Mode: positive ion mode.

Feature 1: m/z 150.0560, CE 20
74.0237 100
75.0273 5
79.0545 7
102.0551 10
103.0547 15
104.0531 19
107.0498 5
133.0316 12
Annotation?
Fragments: 104.0531 C4H10NS+, 74.0237 C2H4NO2+. [M+H]+ of C5H11NO2S; best candidate, uncertain: Methionine, CSCCC(N)C(=O)O. Likely class: Carboxylic acids and derivatives. Estimated probability 0.57. Eluted at 548 s.
Structure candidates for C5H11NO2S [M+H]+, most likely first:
  Methionine, CSCCC(N)C(=O)O 0.57
  none of these 0.43

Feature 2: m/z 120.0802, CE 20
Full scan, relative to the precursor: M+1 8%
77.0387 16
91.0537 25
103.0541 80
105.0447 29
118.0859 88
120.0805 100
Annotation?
Losses from the precursor: NH3 to 103.0541. The ion is C8H10N+. A better scan would help confirm this. Estimated probability 0.94. Eluted at 526 s.

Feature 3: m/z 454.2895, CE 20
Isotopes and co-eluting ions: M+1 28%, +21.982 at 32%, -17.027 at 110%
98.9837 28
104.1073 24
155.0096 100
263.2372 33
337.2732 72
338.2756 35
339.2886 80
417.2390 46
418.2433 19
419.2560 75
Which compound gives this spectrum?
Losses from the precursor: H2O + NH3 to 419.2560. Ion formula probably C21H45NO7P+. Likely class: Glycerophospholipids. A better scan would help confirm this. Estimated probability 0.88. Eluted at 440 s.

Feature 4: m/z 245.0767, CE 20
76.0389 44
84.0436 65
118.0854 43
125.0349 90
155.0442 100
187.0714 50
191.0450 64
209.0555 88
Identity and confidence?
Losses from the precursor: 2 H2O to 209.0555, 3 H2O to 191.0450. [M+H]+ of C9H12N2O6, probably Pseudouridine, O=c1[nH]cc(C2OC(CO)C(O)C2O)c(=O)[nH]1. Estimated probability 0.86. Eluted at 490 s.
Structure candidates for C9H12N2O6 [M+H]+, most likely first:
  Pseudouridine, O=c1[nH]cc(C2OC(CO)C(O)C2O)c(=O)[nH]1 0.86
  5-(3,4,5-trihydroxyoxan-2-yl)-1H-pyrimidine-2,4-dione, O=c1[nH]cc(C2OCC(O)C(O)C2O)c(=O)[nH]1 0.04
  none of these 0.10

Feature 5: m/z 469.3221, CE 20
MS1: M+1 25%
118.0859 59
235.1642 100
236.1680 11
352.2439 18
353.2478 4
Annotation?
Ion formula probably C20H45N4O8+. Estimated probability 0.65. Eluted at 492 s.

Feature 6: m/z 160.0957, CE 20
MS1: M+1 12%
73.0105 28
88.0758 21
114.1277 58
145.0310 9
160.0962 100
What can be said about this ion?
The ion is C7H14NO3+. A better scan would help confirm this. Eluted at 512 s.

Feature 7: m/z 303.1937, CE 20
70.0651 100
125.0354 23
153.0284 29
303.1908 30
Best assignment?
Ion C14H27N2O5+, likely [M+H]+ of C14H26N2O5; structure open. Likely class: Carboxylic acids and derivatives. A better scan would help confirm this. Estimated probability 0.91. Eluted at 508 s.
Structure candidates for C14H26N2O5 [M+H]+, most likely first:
  9-[[(1S)-4-amino-1-carboxybutyl]amino]-9-oxononanoic acid, NCCCC(NC(=O)CCCCCCCC(=O)O)C(=O)O 0.47
  none of these 0.53

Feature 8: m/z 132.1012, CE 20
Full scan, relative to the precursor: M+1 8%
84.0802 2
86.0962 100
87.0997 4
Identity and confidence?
Losses from the precursor: CH2O2 to 86.0962. Tentatively Leucine, CC(C)CC(N)C(=O)O or a related isomer (C6H13NO2, [M+H]+). Likely class: Carboxylic acids and derivatives. Estimated probability 0.60. Eluted at 552 s.
Structure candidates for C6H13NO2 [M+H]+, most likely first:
  Leucine, CC(C)CC(N)C(=O)O 0.60
  Isoleucine, CCC(C)C(N)C(=O)O 0.09
  none of these 0.31

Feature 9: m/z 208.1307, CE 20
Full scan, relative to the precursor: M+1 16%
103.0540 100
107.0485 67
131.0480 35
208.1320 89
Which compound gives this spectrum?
Ion formula probably C12H18NO2+. Estimated probability 0.51. Eluted at 387 s.

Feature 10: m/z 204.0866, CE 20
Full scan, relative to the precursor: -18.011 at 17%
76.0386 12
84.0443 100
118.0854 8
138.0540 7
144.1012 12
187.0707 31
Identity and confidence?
Ion formula probably C8H14NO5+. This ion alone may not settle the call. Estimated probability 0.86. Eluted at 488 s.

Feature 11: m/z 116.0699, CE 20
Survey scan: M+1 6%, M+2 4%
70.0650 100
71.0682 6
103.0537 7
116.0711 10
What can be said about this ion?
Losses from the precursor: CH2O2 to 70.0650. [M+H]+ of C5H9NO2; best candidate, uncertain: Proline, O=C(O)C1CCCN1. Likely class: Carboxylic acids and derivatives. Estimated probability 0.64. Eluted at 535 s.
Structure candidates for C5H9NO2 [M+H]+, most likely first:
  Proline, O=C(O)C1CCCN1 0.64
  none of these 0.36

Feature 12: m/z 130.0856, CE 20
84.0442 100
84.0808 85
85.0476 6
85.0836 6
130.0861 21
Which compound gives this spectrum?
Losses from the precursor: CH2O2 to 84.0808, C2H6O to 84.0442. [M+H]+ of C6H11NO2; best candidate, uncertain: Pipecolic acid, O=C(O)C1CCCCN1. Likely class: Carboxylic acids and derivatives. Estimated probability 0.70. The spectrum may be mixed. Eluted at 479 s.
Structure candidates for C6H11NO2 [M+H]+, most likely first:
  Pipecolic acid, O=C(O)C1CCCCN1 0.70
  none of these 0.30

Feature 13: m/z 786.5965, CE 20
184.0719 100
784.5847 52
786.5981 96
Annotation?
Ion formula probably C44H85NO8P+. A better scan would help confirm this. Estimated probability 0.81. Eluted at 505 s.

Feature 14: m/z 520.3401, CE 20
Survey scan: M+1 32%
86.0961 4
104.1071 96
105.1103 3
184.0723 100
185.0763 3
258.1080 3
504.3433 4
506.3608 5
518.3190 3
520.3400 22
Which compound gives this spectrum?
Fragment formulas: 184.0723 C5H15NO4P+, 104.1071 C5H14NO+, 86.0961 C5H12N+. Ion C26H51NO7P+, likely [M+H]+ of C26H50NO7P; structure open. Likely class: Glycerophospholipids. Estimated probability 0.95. Eluted at 451 s.

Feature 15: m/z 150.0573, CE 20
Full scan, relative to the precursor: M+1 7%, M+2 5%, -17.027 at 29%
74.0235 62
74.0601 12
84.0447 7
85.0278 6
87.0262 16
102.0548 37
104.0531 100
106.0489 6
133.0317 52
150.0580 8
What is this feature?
Losses from the precursor: NH3 to 133.0317, CH2O2 to 104.0531, CH4S to 102.0548. [M+H]+ of C5H11NO2S, probably Methionine, CSCCC(N)C(=O)O. Likely class: Carboxylic acids and derivatives. Estimated probability 0.85. Eluted at 552 s.
Structure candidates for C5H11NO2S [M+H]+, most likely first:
  Methionine, CSCCC(N)C(=O)O 0.85
  none of these 0.15

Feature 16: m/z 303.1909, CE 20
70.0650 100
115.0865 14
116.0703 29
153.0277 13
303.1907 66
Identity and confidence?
[M+H]+ of C14H26N2O5; best candidate, uncertain: 9-[[(1S)-4-amino-1-carboxybutyl]amino]-9-oxononanoic acid, NCCCC(NC(=O)CCCCCCCC(=O)O)C(=O)O. Likely class: Carboxylic acids and derivatives. Estimated probability 0.53. Eluted at 511 s.
Structure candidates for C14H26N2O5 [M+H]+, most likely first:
  9-[[(1S)-4-amino-1-carboxybutyl]amino]-9-oxononanoic acid, NCCCC(NC(=O)CCCCCCCC(=O)O)C(=O)O 0.53
  none of these 0.47

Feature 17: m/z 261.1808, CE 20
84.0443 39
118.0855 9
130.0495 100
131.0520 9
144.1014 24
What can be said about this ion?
Peaks explained: 130.0495 C5H8NO3+, 84.0443 C4H6NO+. Ion formula probably C12H25N2O4+. Estimated probability 0.84. Eluted at 475 s.

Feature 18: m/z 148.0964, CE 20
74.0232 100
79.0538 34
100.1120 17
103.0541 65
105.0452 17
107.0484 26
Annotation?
The ion is C6H14NO3+. A better scan would help confirm this. The spectrum may be mixed. Eluted at 545 s.

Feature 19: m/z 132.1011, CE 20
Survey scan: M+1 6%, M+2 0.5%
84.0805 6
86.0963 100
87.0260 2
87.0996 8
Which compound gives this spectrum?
Losses from the precursor: CH2O2 to 86.0963. Peaks explained: 86.0963 C5H12N+, 84.0805 C5H10N+. Tentatively Leucine, CC(C)CC(N)C(=O)O or a related isomer (C6H13NO2, [M+H]+). Likely class: Carboxylic acids and derivatives. Estimated probability 0.60. Eluted at 555 s.
Structure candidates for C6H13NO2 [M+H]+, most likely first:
  Leucine, CC(C)CC(N)C(=O)O 0.60
  Isoleucine, CCC(C)C(N)C(=O)O 0.09
  none of these 0.31

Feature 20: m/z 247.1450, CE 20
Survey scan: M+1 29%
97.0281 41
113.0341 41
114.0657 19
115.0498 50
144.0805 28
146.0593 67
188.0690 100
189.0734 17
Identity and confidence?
Fragment formulas: 188.0690 C11H10NO2+, 146.0593 C9H8NO+, 115.0498 C4H7N2O2+. Ion formula probably C14H19N2O2+. Estimated probability 0.86. Eluted at 427 s.

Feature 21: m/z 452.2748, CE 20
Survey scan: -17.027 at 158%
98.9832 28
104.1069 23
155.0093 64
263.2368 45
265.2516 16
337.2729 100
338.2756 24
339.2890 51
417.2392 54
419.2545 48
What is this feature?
Losses from the precursor: H2O + NH3 to 417.2392. Ion formula probably C21H43NO7P+. Estimated probability 0.65. Eluted at 437 s.

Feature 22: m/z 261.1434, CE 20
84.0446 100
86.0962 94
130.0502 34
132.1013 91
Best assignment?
Losses from the precursor: C5H7NO3 to 132.1013. Ion C11H21N2O5+, likely [M+H]+ of C11H20N2O5; structure open. Likely class: Carboxylic acids and derivatives. Estimated probability 0.99. Eluted at 508 s.
Structure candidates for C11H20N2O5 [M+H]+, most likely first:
  gamma-Glutamylleucine, CC(C)CC(NC(=O)CCC(N)C(=O)O)C(=O)O 0.12
  gamma-Glu-Ile, CCC(C)C(NC(=O)CCC(N)C(=O)O)C(=O)O 0.05
  none of these 0.83

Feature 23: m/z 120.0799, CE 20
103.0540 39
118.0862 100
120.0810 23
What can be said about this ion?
Losses from the precursor: NH3 to 103.0540. The ion is C8H10N+. A better scan would help confirm this. Some main peaks are unassigned, so the spectrum may be mixed. Eluted at 525 s.

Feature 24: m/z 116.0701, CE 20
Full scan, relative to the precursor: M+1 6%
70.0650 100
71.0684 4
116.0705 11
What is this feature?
Losses from the precursor: CH2O2 to 70.0650. Likely Proline, O=C(O)C1CCCN1 or a close isomer (C5H9NO2, [M+H]+). Likely class: Carboxylic acids and derivatives. Estimated probability 0.85. Eluted at 549 s.
Structure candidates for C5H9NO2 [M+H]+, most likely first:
  Proline, O=C(O)C1CCCN1 0.46
  none of these 0.54

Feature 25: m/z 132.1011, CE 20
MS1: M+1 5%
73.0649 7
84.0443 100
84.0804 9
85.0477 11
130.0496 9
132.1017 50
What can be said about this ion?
The ion is C6H14NO2+. A better scan would help confirm this. Estimated probability 0.90. Eluted at 475 s.
Structure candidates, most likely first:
  Ethyl crotonate, CC=CC(=O)OCC as [M+NH4]+ 0.21
  5,6-dimethyl-1,3-oxazinan-4-ol, CC1OCNC(O)C1C as [M+H]+ 0.03
  none of these 0.76

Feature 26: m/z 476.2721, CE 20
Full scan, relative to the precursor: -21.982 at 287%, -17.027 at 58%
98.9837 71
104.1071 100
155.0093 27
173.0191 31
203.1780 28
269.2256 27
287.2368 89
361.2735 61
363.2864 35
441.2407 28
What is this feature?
Ion formula probably C23H43NO7P+. A better scan would help confirm this. Estimated probability 0.69. Eluted at 377 s.

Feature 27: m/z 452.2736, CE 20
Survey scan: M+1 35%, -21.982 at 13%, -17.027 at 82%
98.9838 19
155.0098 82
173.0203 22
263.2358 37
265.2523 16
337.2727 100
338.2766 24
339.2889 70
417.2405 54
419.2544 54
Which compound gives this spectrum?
Ion formula probably C21H43NO7P+. Likely class: Glycerophospholipids. Estimated probability 0.73. Eluted at 473 s.

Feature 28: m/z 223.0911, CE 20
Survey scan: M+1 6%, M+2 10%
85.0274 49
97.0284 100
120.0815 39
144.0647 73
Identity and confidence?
Peaks explained: 144.0647 C6H10NO3+, 97.0284 C5H5O2+, 85.0274 C4H5O2+. Ion formula probably C7H15N2O6+. Likely class: Organooxygen compounds. Estimated probability 0.55. Eluted at 559 s.
Structure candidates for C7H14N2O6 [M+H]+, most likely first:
  NC(=O)NC1OC(CO)C(O)C(O)C1O 0.33
  none of these 0.67

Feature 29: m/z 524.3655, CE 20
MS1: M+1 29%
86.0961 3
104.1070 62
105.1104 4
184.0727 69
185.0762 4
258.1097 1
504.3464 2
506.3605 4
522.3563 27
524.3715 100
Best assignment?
The ion is C26H55NO7P+. Likely class: Glycerophospholipids. A better scan would help confirm this. Estimated probability 0.97. Eluted at 436 s.

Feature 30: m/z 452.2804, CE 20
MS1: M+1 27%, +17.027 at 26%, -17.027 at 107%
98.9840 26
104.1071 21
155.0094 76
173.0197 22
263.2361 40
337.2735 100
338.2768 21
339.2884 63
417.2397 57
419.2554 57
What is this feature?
Losses from the precursor: H2O + NH3 to 417.2397. Ion formula probably C21H43NO7P+. This ion alone may not settle the call. Estimated probability 0.85. Eluted at 374 s.

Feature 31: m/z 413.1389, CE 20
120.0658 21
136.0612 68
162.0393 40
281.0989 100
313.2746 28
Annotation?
Losses from the precursor: C5H8O4 to 281.0989. [M+H]+ of C15H20N6O8, probably N6-Threonylcarbamoyladenosine, CC(O)C(NC(=O)Nc1ncnc2c1ncn2C1OC(CO)C(O)C1O)C(=O)O. Estimated probability 0.75. Eluted at 468 s.
Structure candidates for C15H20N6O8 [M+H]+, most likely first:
  N6-Threonylcarbamoyladenosine, CC(O)C(NC(=O)Nc1ncnc2c1ncn2C1OC(CO)C(O)C1O)C(=O)O 0.75
  none of these 0.25

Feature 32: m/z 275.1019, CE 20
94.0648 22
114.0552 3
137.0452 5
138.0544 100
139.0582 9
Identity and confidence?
Fragment formulas: 138.0544 C7H8NO2+, 94.0648 C6H8N+. Ion formula probably C14H15N2O4+. Estimated probability 0.72. Eluted at 419 s.

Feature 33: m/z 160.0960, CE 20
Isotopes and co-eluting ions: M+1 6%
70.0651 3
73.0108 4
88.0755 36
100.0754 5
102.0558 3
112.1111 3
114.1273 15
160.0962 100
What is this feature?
Losses from the precursor: C2H4O2 to 100.0754. Ion C7H14NO3+, likely [M+H]+ of C7H13NO3; structure open. Estimated probability 0.75. Eluted at 515 s.

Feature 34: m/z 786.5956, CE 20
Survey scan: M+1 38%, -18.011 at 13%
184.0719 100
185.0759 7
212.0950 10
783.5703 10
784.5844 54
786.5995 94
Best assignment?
The ion is C44H85NO8P+. A better scan would help confirm this. Estimated probability 0.96. Eluted at 538 s.

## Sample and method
Organism or sample type: Homo sapiens
Mass spectrometer: Bruker Impact II QqTOF
Material: serum
Clinical group: decompensated NAFLD-related cirrhosis
Method: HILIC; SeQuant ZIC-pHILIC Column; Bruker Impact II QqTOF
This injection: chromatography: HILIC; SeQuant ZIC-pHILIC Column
Study: Cirrhosis-related metabolomics study
Repository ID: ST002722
